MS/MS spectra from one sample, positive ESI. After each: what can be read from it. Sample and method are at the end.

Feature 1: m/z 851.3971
529.3466; 4.98
439.2680; 5.98
439.1978; 8.18
438.1952; 39.28
437.4155; 5.12 <C32H53+>
437.1924; 100.00
435.2718; 8.75
434.2702; 5.91
433.2573; 14.09
375.1724; 4.70
317.3571; 4.70
164.0786; 4.77
119.0872; 6.69
89.0976; 5.27
Identity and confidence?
Tentative composition C48H60NaO12+. A better scan would help confirm this. Confidence 0.77. Retention 6.2 min.

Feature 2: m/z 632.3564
573.2657; 15.10
485.2889; 11.58
449.2882; 15.77
349.2330; 19.13 <C19H34NaO4+>
335.2538; 13.26 <C19H36NaO3+>
333.2044; 65.09
322.2725; 15.94
321.2373; 10.91
305.2066; 14.10
277.3451; 12.25
198.8965; 10.57
184.0753; 100.00
145.1048; 10.57
86.0992; 19.46
Best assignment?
Tentative composition C29H56NNaO10P+. A better scan would help confirm this. Confidence 0.67. Retention 7.1 min.

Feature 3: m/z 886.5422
886.5477; 17.64 <C46H81NO13P+ precursor>
884.5322; 10.55
871.5700; 5.05
868.5316; 8.29 <C46H79NO12P+ loss of H2O>
831.5487; 5.88
681.0435; 5.73
663.7249; 5.20
351.3164; 5.50
339.2899; 6.71 <C21H39O3+>
277.2224; 5.80
185.0796; 9.72
184.0755; 100.00
166.0736; 5.05
135.1184; 5.20
Which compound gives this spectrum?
Tentative composition C46H81NO13P+. Class: Glycerophospholipids. Confidence 0.88. Retention 7.9 min.
Candidates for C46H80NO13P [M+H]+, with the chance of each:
CCCCCC(O)C=CC1OC(O)CC(O)C1CC=CCCCC(=O)OC(COC(=O)CCCCCCCCc1oc(CCC)c(C)c1C)COP(=O)([O-])OCC[N+](C)(C)C 5%
CCCCCC(O)C=CC1C(O)CC(O)C1CC(=O)CCCCC(=O)OC(COC(=O)CCCCCCCCc1oc(CCC)c(C)c1C)COP(=O)([O-])OCC[N+](C)(C)C 5%
CCCCCC(O)C=CC1OC(O)CC(O)C1CC=CCCCC(=O)OCC(COP(=O)([O-])OCC[N+](C)(C)C)OC(=O)CCCCCCCCc1oc(CCC)c(C)c1C 3%
something else 87%

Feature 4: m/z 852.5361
852.5277; 10.07
849.5306; 8.24
836.5356; 8.70
820.5372; 7.67
819.5341; 7.67
673.5139; 7.55
497.3458; 8.01 <C28H49O7+>
443.2922; 7.32
289.1423; 7.89
209.0869; 8.81
185.0838; 8.58
184.0755; 100.00
145.1017; 8.35 <C11H13+>
86.1025; 9.16
Best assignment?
Tentative composition C46H79NO11P+. Class: Glycerophospholipids. Confidence 0.87. Retention 8.3 min.

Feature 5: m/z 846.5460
846.5482; 20.91 <C44H81NO12P+ precursor>
844.5292; 9.07
830.5331; 7.86
705.4828; 7.64 <C41H70O7P+>
687.5102; 9.74 <C42H72O5P+>
478.3100; 9.84 <C27H45NO4P+>
374.2411; 7.52
341.3022; 22.23
185.0801; 17.70
184.1066; 8.40
184.0757; 100.00
164.9301; 8.63
155.0156; 7.41
86.1019; 8.74
What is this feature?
Tentative composition C44H81NO12P+. Confidence 0.77. Retention 8.4 min.
Candidates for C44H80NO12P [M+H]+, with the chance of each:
CCC=CCC(O)C=CC1OC(O)CC(O)C1CC=CCCCC(=O)OC(COC(=O)CCCCCCCCCCCCCCC)COP(=O)([O-])OCC[N+](C)(C)C 4%
CCCCCCCCCCCCCCCC(=O)OCC(COP(=O)([O-])OCC[N+](C)(C)C)OC(=O)CCCC=CCC1C2CC(OO2)C1C=CC(CCCCC)OO 3%
CCCCCCC=CCCCCCCCC(=O)OC(COC(=O)CCCCC(=O)CC1C(O)CC(O)C1C=CC(O)CCCCC)COP(=O)([O-])OCC[N+](C)(C)C 3%
something else 90%

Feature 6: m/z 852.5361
852.5392; 20.64 <C44H80NNaO11P+ precursor>
834.5190; 10.69
794.4578; 14.62 <C40H70NNaO11P+ loss of C4H10>
793.4716; 16.83
791.4728; 9.83
671.4757; 9.58
498.2772; 10.20 <C20H46NNaO9P+>
497.2759; 19.78
379.2839; 22.97
341.3052; 21.62 <C21H41O3+>
185.0795; 18.18
184.0766; 100.00
121.0698; 9.34
112.0224; 11.79
Best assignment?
Tentative composition C44H80NNaO11P+. This ion alone may not settle the call. Confidence 0.83. Retention 8.6 min.

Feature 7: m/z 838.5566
838.5543; 48.02
781.4640; 11.29
780.4826; 22.75 <C42H71NO10P+ loss of C4H10>
779.4810; 35.84 <C43H72O10P+ loss of C3H9N>
777.4741; 10.75
775.4339; 6.81
656.4905; 12.46 <C40H66NO6+>
655.4954; 31.10 <C41H67O6+>
653.4705; 18.10
651.4722; 7.79 <C38H68O6P+>
301.2166; 7.79 <C20H29O2+>
185.0797; 11.38
184.0755; 100.00
132.0629; 6.81
What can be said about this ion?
Likely the lipid PC 38:6;O2 (C46H80NO10P, [M+H]+). Confidence 0.74. Retention 9.1 min.

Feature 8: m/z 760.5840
758.5551; 7.78
757.4517; 6.92
415.2620; 6.59
406.3221; 9.19
322.1451; 6.49
303.1395; 8.11
239.2390; 7.14
185.0964; 11.89 <C13H13O+>
185.0783; 10.71
184.0760; 100.00
184.0001; 8.65 <C3H7NO6P+>
177.0961; 8.33
147.1227; 7.78
125.0053; 8.44
What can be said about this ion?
Likely the lipid PC 34:1 (C42H82NO8P, [M+H]+). Confidence 0.74. Retention 9.3 min.

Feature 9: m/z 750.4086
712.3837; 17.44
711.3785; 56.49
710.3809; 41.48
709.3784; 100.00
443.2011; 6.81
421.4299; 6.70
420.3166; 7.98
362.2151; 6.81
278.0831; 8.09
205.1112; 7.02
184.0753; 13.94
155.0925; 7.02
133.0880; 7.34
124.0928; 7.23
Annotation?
Small ions: 155.0925 C6H11N4O+. No formula scored well. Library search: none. Retention 9.8 min.

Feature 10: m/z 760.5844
760.5919; 14.44 <C42H83NO8P+ precursor>
758.4611; 10.75
618.8655; 10.75
574.4928; 9.63 <C33H69NO4P+>
560.4294; 10.11
484.1906; 13.32
391.1455; 11.08
330.9247; 13.16
277.1697; 9.47
273.1500; 9.79 <C17H21O3+>
185.0786; 35.64
184.0761; 100.00
164.9971; 10.11
104.1162; 9.63
What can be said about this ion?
Likely the lipid PC 34:1 (C42H82NO8P, [M+H]+). Confidence 0.74. Retention 10.1 min.

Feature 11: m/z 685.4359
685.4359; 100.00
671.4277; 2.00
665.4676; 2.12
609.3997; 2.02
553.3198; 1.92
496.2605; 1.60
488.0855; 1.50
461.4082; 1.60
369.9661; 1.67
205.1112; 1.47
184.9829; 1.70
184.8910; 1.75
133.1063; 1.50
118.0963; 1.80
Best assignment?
Tentative composition C42H63NaO4P+. This ion alone may not settle the call. Retention 10.6 min.

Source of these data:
Organism or sample type: Mus musculus
MS platform: maXis
Preparation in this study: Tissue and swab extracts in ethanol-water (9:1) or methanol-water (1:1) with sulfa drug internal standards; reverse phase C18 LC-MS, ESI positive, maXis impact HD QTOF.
Method: extraction ethanol-water (9:1); C18 positive ESI
Health: healthy
Sex: female
Genotype: germ free
Extract: ethanol-water (9:1)
Data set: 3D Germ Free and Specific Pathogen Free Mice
